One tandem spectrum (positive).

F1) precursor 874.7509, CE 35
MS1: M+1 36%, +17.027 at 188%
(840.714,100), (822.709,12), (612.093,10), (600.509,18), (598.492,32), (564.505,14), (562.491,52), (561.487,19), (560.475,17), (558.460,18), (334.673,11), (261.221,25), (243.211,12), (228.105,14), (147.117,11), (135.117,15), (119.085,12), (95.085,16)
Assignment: Best ion formula, uncertain: C54H100NO7+. Another ion of the same compound would help confirm this. RT 600 s.

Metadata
Species: Homo sapiens
MS platform: Obitrap ID-X Tribrid
Study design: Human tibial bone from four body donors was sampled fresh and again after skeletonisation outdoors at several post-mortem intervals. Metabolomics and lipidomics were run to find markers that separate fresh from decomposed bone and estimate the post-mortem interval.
Sample: clinical group: deceased body donor; material: tibial bone; time: 2-10 days (fresh, pre-placement); method: reversed-phase C18, positive ESI, lipidomics; decomposition stage: Fresh
Title: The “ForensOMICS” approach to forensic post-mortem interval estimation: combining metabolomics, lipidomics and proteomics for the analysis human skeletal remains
